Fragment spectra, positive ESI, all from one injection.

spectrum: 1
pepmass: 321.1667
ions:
- [96.035, 1]
- [107.080, 2]
- [109.092, 1]
- [128.063, 1]
- [130.056, 1]
- [142.076, 1]
- [144.041, 1]
- [260.092, 1]
- [265.131, 4]
- [266.119, 1]
- [270.052, 1]
- [276.130, 2]
- [277.176, 21, "C15H26NaO3+ (CO2 lost)"]
- [278.182, 5]
- [279.195, 1]
- [290.077, 1]
- [292.196, 1]
- [302.119, 1]
- [303.064, 1]
- [304.190, 1]
- [319.214, 1]
- [321.167, 100, "precursor"]
Result: Tentative composition C16H26NaO5+. Another ion of the same compound would help confirm this. Estimated probability 0.66. RT 18.0 min.

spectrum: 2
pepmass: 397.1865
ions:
- [100.071, 2]
- [102.090, 3]
- [105.061, 3]
- [109.099, 4]
- [167.048, 2]
- [262.135, 2]
- [280.145, 100, "C19H20O2+•"]
- [281.148, 18]
- [289.114, 2]
- [308.142, 11]
- [309.153, 3]
- [317.186, 3]
- [331.206, 2]
- [355.176, 2]
- [363.116, 2]
- [378.075, 5]
- [381.196, 4]
- [395.224, 5]
Result: Tentatively CC(C)CC(NC(=O)c1cc2c(cn1)[nH]c1ccccc12)C(=O)NC(C)C(=O)O or a related isomer (C21H24N4O4, [M+H]+). Estimated probability 0.51. RT 18.1 min.
Ranked candidates for C21H24N4O4 [M+H]+: 18% CC(C)CC(NC(=O)c1cc2c(cn1)[nH]c1ccccc12)C(=O)NC(C)C(=O)O; 11% CCC(C)C(NC(=O)c1cc2c(cn1)[nH]c1ccccc12)C(=O)NC(C)C(=O)O; 71% none of these

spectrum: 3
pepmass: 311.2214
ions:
- [93.066, 8]
- [94.059, 6]
- [95.041, 7]
- [97.096, 9]
- [105.068, 24]
- [106.077, 5]
- [107.062, 7]
- [109.102, 12, "C8H13+"]
- [110.082, 6]
- [116.058, 7]
- [130.061, 10]
- [265.166, 5]
- [268.261, 6]
- [275.047, 6]
- [275.205, 31]
- [276.198, 14]
- [291.192, 9]
- [293.209, 100, "C18H29O3+ (H2O lost)"]
- [294.209, 15]
- [295.221, 7]
- [296.125, 9]
- [311.221, 8, "precursor"]
Result: Ion C18H31O4+, likely [M+H]+ of C18H30O4; structure open. A better scan would help confirm this. Estimated probability 0.74. RT 17.8 min.

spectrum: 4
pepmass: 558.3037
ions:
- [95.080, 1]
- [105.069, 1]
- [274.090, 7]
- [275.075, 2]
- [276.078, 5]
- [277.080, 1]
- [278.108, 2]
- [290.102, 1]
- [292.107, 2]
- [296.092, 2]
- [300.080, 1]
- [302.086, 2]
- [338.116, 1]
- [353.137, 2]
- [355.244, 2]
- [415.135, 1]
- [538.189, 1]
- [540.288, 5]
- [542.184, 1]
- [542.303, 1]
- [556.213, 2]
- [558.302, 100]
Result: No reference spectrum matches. Formula: undetermined. Losses from the precursor: H2O to 540.288. Fragments with one fitting formula: 105.069 C8H9+. RT 17.1 min.

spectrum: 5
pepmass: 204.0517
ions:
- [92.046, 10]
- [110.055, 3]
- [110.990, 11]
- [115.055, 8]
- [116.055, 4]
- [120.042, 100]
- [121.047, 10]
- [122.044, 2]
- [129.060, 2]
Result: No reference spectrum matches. Formula: undetermined. RT 17.0 min.

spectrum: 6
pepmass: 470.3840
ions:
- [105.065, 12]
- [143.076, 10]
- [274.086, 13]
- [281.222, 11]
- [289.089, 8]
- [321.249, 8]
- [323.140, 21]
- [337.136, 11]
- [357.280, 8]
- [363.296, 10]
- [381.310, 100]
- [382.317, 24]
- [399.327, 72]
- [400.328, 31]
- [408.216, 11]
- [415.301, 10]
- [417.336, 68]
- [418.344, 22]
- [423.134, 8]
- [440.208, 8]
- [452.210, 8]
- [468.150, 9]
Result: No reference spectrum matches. Formula: undetermined. Fragments with one fitting formula: 105.065 C3H9N2O2+. RT 17.1 min.

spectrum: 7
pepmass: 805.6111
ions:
- [108.042, 17, "C4H7NNaO+"]
- [295.130, 13]
- [317.088, 13]
- [367.155, 14]
- [377.231, 25, "C22H33O5+"]
- [392.297, 17, "C20H42NO6+"]
- [399.185, 21]
- [400.058, 33]
- [413.293, 15]
- [414.139, 20]
- [414.299, 100, "C26H40NO3+"]
- [415.119, 19]
- [415.302, 66]
- [417.125, 15]
- [417.245, 19]
- [418.088, 53]
- [418.211, 24]
- [438.131, 16]
- [440.358, 13]
- [457.235, 18]
- [482.294, 16]
- [505.114, 13]
Result: Ion C48H82N2NaO6+, likely [2M+Na]+ of C24H41NO3; structure open. Another ion of the same compound would help confirm this. Estimated probability 0.87. RT 17.7 min.

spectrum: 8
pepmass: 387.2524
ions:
- [97.063, 3]
- [105.067, 5]
- [107.084, 4]
- [109.102, 4]
- [119.083, 3]
- [130.070, 2]
- [268.191, 3]
- [293.179, 5]
- [311.205, 26]
- [312.203, 5]
- [324.160, 10]
- [325.173, 4]
- [333.229, 6]
- [334.225, 3]
- [351.230, 13, "C24H31O2+ (2 H2O lost)"]
- [369.242, 100, "C24H33O3+ (H2O lost)"]
- [370.249, 23, "C24H34O3+•"]
- [371.239, 5]
- [385.073, 2]
- [385.183, 3]
- [385.246, 3]
- [387.252, 19, "precursor"]
Result: Tentative composition C24H35O4+. A better scan would help confirm this. Estimated probability 0.85. RT 17.1 min.

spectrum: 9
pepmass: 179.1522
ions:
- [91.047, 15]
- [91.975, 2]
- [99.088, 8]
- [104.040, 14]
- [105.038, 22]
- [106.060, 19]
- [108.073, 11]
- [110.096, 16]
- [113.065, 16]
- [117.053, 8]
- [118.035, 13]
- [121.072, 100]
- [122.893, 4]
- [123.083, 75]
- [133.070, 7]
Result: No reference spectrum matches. Formula: undetermined. Fragments with one fitting formula: 110.096 C7H12N+. RT 18.4 min.

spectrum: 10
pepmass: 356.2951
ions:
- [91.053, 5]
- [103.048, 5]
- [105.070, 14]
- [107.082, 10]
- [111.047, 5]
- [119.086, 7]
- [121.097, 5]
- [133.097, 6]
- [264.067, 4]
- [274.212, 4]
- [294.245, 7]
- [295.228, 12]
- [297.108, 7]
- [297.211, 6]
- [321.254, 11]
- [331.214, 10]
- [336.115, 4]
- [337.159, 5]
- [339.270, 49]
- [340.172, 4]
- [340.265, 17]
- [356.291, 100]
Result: Tentative composition C24H38NO+. Another ion of the same compound would help confirm this. RT 17.7 min.

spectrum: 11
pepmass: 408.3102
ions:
- [91.047, 5]
- [105.069, 10, "C8H9+"]
- [107.082, 8]
- [109.102, 5]
- [119.086, 6, "C9H11+"]
- [120.073, 3]
- [270.097, 3]
- [319.241, 3]
- [337.251, 35, "C24H33O+ (H9NO3 lost)"]
- [338.251, 6]
- [339.061, 6]
- [353.241, 8]
- [355.262, 100, "C24H35O2+ (2 H2O + NH3 lost)"]
- [356.268, 28]
- [357.276, 15]
- [373.274, 90, "C24H37O3+ (H2O + NH3 lost)"]
- [374.274, 16]
- [375.262, 4]
- [391.286, 13]
- [392.279, 3]
- [406.118, 6]
- [406.281, 4]
Result: Ion C24H42NO4+, likely [M+NH4]+ of C24H38O4; structure open. Estimated probability 0.96. RT 18.3 min.
Ranked candidates for C24H38O4 [M+NH4]+: 30% 3a,7k-chenodeoxy-cholic-acid, CC(CCC(=O)O)C1CCC2C3C(=O)CC4CC(O)CCC4(C)C3CCC12C; 17% 12alpha-hydroxy-3-oxo-5beta-cholan-24-oate, CC(CCC(=O)O)C1CCC2C3CCC4CC(=O)CCC4(C)C3CC(O)C12C; 5% CC(CCC(=O)O)C1CCC2C3CC(=O)C4CC(O)CCC4(C)C3CCC12C; 48% none of these

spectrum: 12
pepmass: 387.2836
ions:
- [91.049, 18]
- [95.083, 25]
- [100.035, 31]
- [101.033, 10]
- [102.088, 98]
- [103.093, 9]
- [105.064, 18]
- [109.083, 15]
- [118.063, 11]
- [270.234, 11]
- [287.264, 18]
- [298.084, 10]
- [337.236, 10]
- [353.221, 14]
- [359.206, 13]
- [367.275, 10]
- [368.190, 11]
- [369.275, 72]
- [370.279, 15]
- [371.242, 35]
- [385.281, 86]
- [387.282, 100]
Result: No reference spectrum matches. Formula: undetermined. RT 18.6 min.

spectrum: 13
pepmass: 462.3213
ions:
- [105.066, 7]
- [107.083, 4]
- [131.084, 3]
- [319.242, 3]
- [337.250, 26, "C24H33O+"]
- [338.255, 7]
- [339.261, 3]
- [355.263, 27, "C24H35O2+"]
- [356.265, 6]
- [357.262, 3]
- [373.275, 3]
- [380.304, 3]
- [398.303, 13, "C26H40NO2+ (CH2O2 + H2O lost)"]
- [399.310, 5]
- [426.300, 46, "C27H40NO3+ (2 H2O lost)"]
- [427.299, 13]
- [428.312, 17]
- [429.327, 3]
- [444.308, 100, "C27H42NO4+ (H2O lost)"]
- [445.308, 23]
- [446.309, 7]
- [460.256, 3]
Result: Ion C27H44NO5+, likely [M+H]+ of C27H43NO5; structure open. Likely class: Steroids and steroid derivatives. Estimated probability 0.87. RT 18.3 min.
Ranked candidates for C27H43NO5 [M+H]+: 34% COC(=O)CNC(=O)CCC(C)C1CCC2C3C(O)CC4CC(=O)CCC4(C)C3CCC12C; 3% COC(=O)CNC(=O)CCC(C)C1CCC2C3CCC4CC(=O)CCC4(C)C3CC(O)C12C (in silico); 63% none of these

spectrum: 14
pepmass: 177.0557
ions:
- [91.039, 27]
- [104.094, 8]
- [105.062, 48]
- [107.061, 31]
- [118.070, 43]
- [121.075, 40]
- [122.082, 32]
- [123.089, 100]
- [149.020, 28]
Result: Tentative composition C10H9O3+. The call may need more than this one scan. Much of the strong signal is not assigned to this ion. RT 17.9 min.

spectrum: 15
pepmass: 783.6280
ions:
- [321.255, 6, "C24H33+"]
- [322.257, 5, "C16H36NO5+"]
- [339.267, 17, "C24H35O+"]
- [340.268, 5]
- [356.293, 58, "C24H38NO+"]
- [357.298, 23]
- [374.306, 22, "C24H40NO2+"]
- [375.315, 7]
- [392.314, 100, "C24H42NO3+"]
- [393.201, 2]
- [393.317, 38]
- [394.159, 6]
- [394.319, 6]
- [396.163, 3]
- [783.624, 4, "precursor"]
Result: Tentative composition C48H83N2O6+. Estimated probability 0.64. RT 17.7 min.

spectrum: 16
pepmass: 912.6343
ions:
- [337.253, 19]
- [338.255, 10]
- [339.268, 9, "C24H35O+"]
- [355.266, 21]
- [356.265, 10]
- [412.281, 26]
- [413.287, 18, "C23H41O6+"]
- [414.299, 51, "C26H40NO3+"]
- [415.302, 20]
- [430.295, 100, "C26H40NO4+"]
- [431.300, 56, "C23H43O7+"]
- [432.303, 29, "C21H42N3O6+"]
- [448.305, 95, "C26H42NO5+"]
- [449.309, 56, "C23H45O8+"]
- [450.316, 91]
- [451.322, 27]
- [465.333, 55]
- [466.334, 38, "C23H48NO8+"]
- [467.338, 14]
- [470.285, 23]
- [897.619, 28]
- [898.624, 22]
Result: Ion C52H86N3O10+, likely [2M+NH4]+ of C26H41NO5; structure open. Likely class: Steroids and steroid derivatives. Another ion of the same compound would help confirm this. Estimated probability 0.89. RT 17.4 min.

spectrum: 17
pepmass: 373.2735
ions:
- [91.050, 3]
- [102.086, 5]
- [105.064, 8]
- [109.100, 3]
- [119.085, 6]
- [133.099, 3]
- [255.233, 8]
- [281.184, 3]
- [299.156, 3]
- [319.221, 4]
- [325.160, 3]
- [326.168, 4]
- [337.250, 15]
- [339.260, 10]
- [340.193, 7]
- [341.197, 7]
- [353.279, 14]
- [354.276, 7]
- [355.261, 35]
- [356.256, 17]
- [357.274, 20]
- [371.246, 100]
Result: Tentative composition C24H37O3+. A better scan would help confirm this. Much of the strong signal is not assigned to this ion. RT 18.3 min.

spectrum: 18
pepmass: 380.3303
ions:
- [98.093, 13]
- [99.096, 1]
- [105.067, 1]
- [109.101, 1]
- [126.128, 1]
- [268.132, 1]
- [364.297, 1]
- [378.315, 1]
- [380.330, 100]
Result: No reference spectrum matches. Formula: undetermined. Fragments with one fitting formula: 126.128 C8H16N+, 109.101 C8H13+. RT 18.3 min.

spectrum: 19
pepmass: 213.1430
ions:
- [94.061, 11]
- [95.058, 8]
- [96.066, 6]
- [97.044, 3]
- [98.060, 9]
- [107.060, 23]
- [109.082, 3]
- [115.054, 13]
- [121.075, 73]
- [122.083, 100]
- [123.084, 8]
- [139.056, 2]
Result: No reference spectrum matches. Ranked ion formulas (unconfirmed): C11H21N2S+ (score 0.67, explains 55%). The first would be C11H20N2S as [M+H]+. Assuming C11H21N2S+: fragment formulas: 121.075 C7H9N2+, 115.054 C9H7+, 107.060 C6H7N2+. RT 17.7 min.

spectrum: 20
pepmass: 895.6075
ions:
- [321.258, 7, "C24H33+"]
- [337.252, 9, "C24H33O+"]
- [338.253, 6, "C16H36NO6+"]
- [339.266, 15, "C24H35O+"]
- [340.266, 5]
- [355.263, 7, "C24H35O2+"]
- [356.264, 5]
- [412.282, 9, "C26H38NO3+"]
- [413.285, 6]
- [414.299, 71, "C26H40NO3+"]
- [415.302, 22]
- [430.294, 22, "C26H40NO4+"]
- [431.297, 14, "C23H43O7+"]
- [432.309, 25, "C26H42NO4+"]
- [433.312, 6]
- [448.305, 40, "C26H42NO5+"]
- [449.308, 28, "C23H45O8+"]
- [450.319, 100, "C26H44NO5+"]
- [451.322, 31]
- [452.326, 4]
Result: Tentative composition C52H83N2O10+. Likely class: Steroids and steroid derivatives. Estimated probability 0.64. RT 17.4 min.

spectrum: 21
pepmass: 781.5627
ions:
- [109.101, 6, "C8H13+"]
- [319.236, 8]
- [321.262, 5, "C17H37O5+"]
- [337.253, 20]
- [338.264, 6]
- [339.262, 8]
- [355.261, 39, "C24H35O2+"]
- [356.261, 11]
- [357.282, 42]
- [358.274, 7]
- [373.274, 50, "C24H37O3+"]
- [374.290, 6]
- [375.280, 12]
- [376.289, 8]
- [385.204, 5]
- [391.284, 100, "C24H39O4+"]
- [392.285, 26]
- [393.265, 9]
- [394.109, 5]
- [522.360, 6]
- [523.358, 7, "C30H51O7+"]
- [540.373, 6]
Result: Tentative composition C48H77O8+. Another ion of the same compound would help confirm this. Estimated probability 0.69. RT 18.3 min.

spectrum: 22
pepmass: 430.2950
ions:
- [95.078, 6]
- [105.063, 9]
- [107.087, 12]
- [109.102, 9]
- [119.083, 7]
- [267.210, 6, "C20H27+"]
- [319.240, 11, "C24H31+"]
- [321.262, 7]
- [329.091, 12]
- [337.252, 76, "C24H33O+ (C2H7NO3 lost)"]
- [338.253, 22]
- [339.267, 25, "C24H35O+ (C2H5NO3 lost)"]
- [354.110, 5]
- [355.261, 49, "C24H35O2+ (C2H5NO2 lost)"]
- [356.263, 16]
- [371.145, 6]
- [403.109, 10]
- [412.283, 56, "C26H38NO3+ (H2O lost)"]
- [413.291, 17, "C26H39NO3+•"]
- [414.300, 85]
- [415.296, 20]
- [430.293, 100, "precursor"]
Result: Tentative composition C26H40NO4+. Estimated probability 0.60. RT 17.4 min.

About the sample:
Organism: Bacteria (unidentified marine isolate)
Instrument: micrOTOF-Q II
Method: C18 reverse phase, ESI positive, micrOTOF-Q II
Medium: A1 liquid medium
Insecticidal activity class: C
Extract: ethyl acetate
Material: bacterial culture extract
Setting: cnidarian-associated
Project: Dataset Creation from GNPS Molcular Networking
Keywords: Marine, Bacteria
MassIVE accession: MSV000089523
